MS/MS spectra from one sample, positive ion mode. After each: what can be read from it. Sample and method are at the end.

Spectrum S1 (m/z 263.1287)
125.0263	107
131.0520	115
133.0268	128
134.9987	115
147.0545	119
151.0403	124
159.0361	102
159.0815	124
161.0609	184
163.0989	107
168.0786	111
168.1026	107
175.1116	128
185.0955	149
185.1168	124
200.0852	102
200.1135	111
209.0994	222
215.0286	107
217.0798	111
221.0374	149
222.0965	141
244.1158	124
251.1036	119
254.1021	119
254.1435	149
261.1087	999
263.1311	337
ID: Tentative composition C15H19O4+. A better scan would help confirm this. RT 4.3 min.

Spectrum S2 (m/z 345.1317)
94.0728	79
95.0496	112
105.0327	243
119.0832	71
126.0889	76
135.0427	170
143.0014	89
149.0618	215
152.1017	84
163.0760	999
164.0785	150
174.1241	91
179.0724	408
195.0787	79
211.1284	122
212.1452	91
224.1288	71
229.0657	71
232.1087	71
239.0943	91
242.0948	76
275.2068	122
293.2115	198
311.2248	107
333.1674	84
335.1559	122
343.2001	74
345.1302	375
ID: Tentative composition C17H22NaO6+. A better scan would help confirm this. RT 4.3 min.

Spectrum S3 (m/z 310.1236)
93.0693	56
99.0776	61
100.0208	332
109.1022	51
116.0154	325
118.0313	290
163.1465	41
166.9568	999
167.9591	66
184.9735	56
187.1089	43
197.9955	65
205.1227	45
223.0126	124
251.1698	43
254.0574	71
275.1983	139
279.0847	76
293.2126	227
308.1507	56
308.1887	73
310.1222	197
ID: Likely formula C12H24NO4PS ([M+H]+, ion C12H25NO4PS+). A better scan would help confirm this. RT 4.3 min.
Annotated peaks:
  m/z 93.0693 C7H9+
  m/z 100.0208 C4H6NS+
  m/z 116.0154 C4H6NOS+ loss of C8H19O3P
  m/z 118.0313 C4H8NOS+ loss of C8H17O3P
  m/z 166.9568 C3H4O4PS+ loss of C9H21N
  m/z 310.1222 precursor

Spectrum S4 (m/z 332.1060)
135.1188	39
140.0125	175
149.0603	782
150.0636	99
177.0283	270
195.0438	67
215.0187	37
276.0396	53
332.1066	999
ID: Likely formula C16H17N3O3S ([M+H]+, ion C16H18N3O3S+). A better scan would help confirm this. RT 4.3 min.
Annotated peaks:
  m/z 149.0603 C9H9O2+ loss of C7H9N3OS
  m/z 195.0438 C13H7O2+ loss of C3H11N3OS
  m/z 332.1066 precursor

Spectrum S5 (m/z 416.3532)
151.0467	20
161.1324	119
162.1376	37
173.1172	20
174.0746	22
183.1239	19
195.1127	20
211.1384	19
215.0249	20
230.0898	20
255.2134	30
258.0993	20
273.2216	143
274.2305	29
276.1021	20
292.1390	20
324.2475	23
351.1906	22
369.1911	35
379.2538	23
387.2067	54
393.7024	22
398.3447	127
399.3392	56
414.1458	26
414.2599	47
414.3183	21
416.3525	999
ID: Ion formula C27H46NO2+; adduct and structure open. RT 4.3 min.

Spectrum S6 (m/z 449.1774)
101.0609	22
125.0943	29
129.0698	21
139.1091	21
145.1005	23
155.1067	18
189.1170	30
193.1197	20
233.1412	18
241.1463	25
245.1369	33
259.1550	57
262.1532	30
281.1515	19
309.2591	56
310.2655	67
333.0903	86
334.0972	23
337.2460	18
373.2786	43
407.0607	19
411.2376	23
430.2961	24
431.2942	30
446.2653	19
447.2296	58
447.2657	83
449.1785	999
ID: Tentative composition C21H30NaO9+. A better scan would help confirm this. RT 4.4 min.

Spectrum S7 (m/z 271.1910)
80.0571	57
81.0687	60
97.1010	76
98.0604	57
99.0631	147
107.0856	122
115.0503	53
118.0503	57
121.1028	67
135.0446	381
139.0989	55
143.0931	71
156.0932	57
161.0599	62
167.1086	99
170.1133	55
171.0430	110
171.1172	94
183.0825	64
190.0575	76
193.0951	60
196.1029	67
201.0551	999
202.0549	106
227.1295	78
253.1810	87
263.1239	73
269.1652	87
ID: Tentative composition C15H27O4+. Much of the strong signal is not assigned to this ion. RT 4.4 min.

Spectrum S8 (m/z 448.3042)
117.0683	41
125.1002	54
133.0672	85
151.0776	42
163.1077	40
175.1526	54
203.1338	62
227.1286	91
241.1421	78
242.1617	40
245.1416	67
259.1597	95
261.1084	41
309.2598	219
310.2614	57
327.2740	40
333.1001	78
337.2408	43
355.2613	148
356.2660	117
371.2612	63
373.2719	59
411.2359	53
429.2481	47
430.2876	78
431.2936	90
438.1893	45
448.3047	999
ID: Tentative composition C26H42NO5+. A better scan would help confirm this. RT 4.4 min.

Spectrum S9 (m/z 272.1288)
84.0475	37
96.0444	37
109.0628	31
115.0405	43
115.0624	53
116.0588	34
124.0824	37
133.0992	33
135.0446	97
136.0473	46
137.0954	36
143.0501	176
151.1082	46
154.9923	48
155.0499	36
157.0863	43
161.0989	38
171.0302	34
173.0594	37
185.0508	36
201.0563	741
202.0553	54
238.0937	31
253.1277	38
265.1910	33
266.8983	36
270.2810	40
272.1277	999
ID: Ion formula C16H18NO3+; adduct and structure open. RT 4.4 min.

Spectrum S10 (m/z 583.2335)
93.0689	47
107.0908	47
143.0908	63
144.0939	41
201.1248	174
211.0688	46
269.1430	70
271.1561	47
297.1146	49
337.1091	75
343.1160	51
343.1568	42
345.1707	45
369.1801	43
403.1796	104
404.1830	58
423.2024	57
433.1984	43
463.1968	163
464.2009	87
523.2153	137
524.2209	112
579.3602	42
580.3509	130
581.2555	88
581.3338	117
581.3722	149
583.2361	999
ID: Tentative composition C26H40NaO13+. A better scan would help confirm this. RT 4.4 min.

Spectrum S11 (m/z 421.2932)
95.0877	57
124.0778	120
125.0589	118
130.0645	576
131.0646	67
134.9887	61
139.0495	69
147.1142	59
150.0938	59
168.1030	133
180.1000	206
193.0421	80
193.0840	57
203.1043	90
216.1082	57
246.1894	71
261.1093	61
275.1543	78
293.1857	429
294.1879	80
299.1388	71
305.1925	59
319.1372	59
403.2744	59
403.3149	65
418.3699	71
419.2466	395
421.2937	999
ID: Tentative composition C25H41O5+. A better scan would help confirm this. Much of the strong signal is not assigned to this ion. RT 4.4 min.

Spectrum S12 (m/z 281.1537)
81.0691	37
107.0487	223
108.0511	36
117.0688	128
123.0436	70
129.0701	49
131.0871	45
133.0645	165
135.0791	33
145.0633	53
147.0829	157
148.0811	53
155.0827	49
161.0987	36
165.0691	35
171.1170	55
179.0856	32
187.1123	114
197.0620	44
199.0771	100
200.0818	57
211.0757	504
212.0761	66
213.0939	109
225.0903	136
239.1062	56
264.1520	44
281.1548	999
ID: Likely formula C19H20O2 ([M+H]+, ion C19H21O2+). RT 4.4 min.
Annotated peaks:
  m/z 81.0691 C6H9+
  m/z 107.0487 C7H7O+ loss of C12H14O
  m/z 117.0688 C9H9+ loss of C10H12O2
  m/z 123.0436 C7H7O2+ loss of C12H14
  m/z 129.0701 C10H9+ loss of C9H12O2
  m/z 133.0645 C9H9O+ loss of C10H12O
  m/z 165.0691 C13H9+ loss of C6H12O2
  m/z 171.1170 C13H15+ loss of C6H6O2
  m/z 179.0856 C14H11+ loss of C5H10O2
  m/z 187.1123 C13H15O+ loss of C6H6O
  m/z 211.0757 C14H11O2+ loss of C5H10
  m/z 225.0903 C15H13O2+ loss of C4H8
  m/z 239.1062 C16H15O2+ loss of C3H6
  m/z 281.1548 precursor
Possible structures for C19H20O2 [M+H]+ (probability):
  Oc1ccc2cc1Oc1ccc(cc1)CCCC=CCC2: 46%
  something else: 54%

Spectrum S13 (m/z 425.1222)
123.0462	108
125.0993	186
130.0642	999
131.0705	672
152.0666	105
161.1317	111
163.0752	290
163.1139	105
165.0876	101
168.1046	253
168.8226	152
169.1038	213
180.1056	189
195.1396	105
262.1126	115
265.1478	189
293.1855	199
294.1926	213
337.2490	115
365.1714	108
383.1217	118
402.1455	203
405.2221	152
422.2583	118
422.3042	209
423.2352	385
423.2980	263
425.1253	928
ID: Fragments with one fitting formula: 161.1317 C12H17+, 131.0705 C6H11O3+. Formula: undetermined. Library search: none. RT 4.4 min.

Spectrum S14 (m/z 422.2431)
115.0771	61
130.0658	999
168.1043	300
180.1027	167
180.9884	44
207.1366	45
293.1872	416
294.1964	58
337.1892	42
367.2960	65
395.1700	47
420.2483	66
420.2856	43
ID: Likely formula C25H31N3O3 ([M+H]+, ion C25H32N3O3+). A better scan would help confirm this. RT 4.4 min.
Annotated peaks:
  m/z 130.0658 C9H8N+
  m/z 180.1027 C10H14NO2+
  m/z 294.1964 C19H24N3+ loss of C6H8O3

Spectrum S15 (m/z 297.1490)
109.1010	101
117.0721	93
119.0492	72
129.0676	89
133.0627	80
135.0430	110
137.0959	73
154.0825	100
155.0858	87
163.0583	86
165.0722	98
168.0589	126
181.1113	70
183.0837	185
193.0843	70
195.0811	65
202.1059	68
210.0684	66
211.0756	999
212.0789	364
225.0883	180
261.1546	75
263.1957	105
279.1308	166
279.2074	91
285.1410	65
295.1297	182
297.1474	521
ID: Tentative composition C19H21O3+. RT 4.4 min.

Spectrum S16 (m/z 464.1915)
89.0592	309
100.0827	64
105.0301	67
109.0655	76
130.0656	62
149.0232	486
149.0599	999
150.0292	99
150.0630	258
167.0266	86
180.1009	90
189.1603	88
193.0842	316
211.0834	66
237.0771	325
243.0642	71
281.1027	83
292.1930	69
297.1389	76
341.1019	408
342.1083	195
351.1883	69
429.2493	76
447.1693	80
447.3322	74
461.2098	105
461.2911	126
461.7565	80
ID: Likely formula C23H26O9 ([M+NH4]+, ion C23H30NO9+). A better scan would help confirm this. RT 4.4 min.
Annotated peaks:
  m/z 89.0592 C4H9O2+
  m/z 109.0655 C7H9O+
  m/z 149.0232 C8H5O3+
  m/z 149.0599 C9H9O2+
  m/z 180.1009 C10H14NO2+
  m/z 243.0642 C14H11O4+
  m/z 281.1027 C14H17O6+ loss of C9H13NO3
  m/z 342.1083 C19H18O6+•

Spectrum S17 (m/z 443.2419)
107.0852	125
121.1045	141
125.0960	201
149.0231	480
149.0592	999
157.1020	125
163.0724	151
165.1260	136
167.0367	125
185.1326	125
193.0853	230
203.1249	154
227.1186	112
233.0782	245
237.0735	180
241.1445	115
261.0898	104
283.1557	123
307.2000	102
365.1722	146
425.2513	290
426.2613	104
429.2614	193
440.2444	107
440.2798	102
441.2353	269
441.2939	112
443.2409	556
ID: Ion formula C26H35O6+; adduct and structure open. A better scan would help confirm this. RT 4.4 min.

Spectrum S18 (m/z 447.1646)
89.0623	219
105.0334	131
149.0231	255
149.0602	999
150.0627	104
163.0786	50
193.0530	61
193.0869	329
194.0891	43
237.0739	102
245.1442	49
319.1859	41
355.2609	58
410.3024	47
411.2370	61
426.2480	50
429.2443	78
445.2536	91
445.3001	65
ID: Tentative composition C23H27O9+. Class: Benzene and substituted derivatives. A better scan would help confirm this. RT 4.5 min.
Annotated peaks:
  m/z 105.0334 C7H5O+
  m/z 149.0231 C8H5O3+
  m/z 149.0602 C9H9O2+
Possible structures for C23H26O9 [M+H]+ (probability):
  O=C(OCCOCCOCCOCCOC(=O)c1ccccc1C(=O)O)c1ccccc1 (in silico): 10%
  O=C(OCCOCCOC(=O)c1ccccc1C(=O)OCCOCCO)c1ccccc1 (in silico): 5%
  something else: 85%

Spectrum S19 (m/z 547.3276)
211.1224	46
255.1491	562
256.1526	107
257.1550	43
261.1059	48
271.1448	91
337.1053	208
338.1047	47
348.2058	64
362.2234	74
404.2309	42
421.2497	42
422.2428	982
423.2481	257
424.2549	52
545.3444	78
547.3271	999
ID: Likely formula C32H42N4O4 ([M+H]+, ion C32H43N4O4+). Class: Tetrapyrroles and derivatives. RT 4.5 min.
Annotated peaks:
  m/z 211.1224 C14H15N2+
  m/z 255.1491 C16H19N2O+
  m/z 271.1448 C16H19N2O2+
  m/z 337.1053 C18H15N3O4+•
  m/z 348.2058 C22H26N3O+ loss of C10H17NO3
  m/z 362.2234 C23H28N3O+ loss of C9H15NO3
  m/z 421.2497 C26H33N2O3+ loss of C6H10N2O
  m/z 422.2428 C25H32N3O3+ loss of C7H11NO
  m/z 547.3271 precursor

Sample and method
Organism or sample type: Homo sapiens
Instrument: maXis
Sample: material: feces
Project: Danone fermentation study
MassIVE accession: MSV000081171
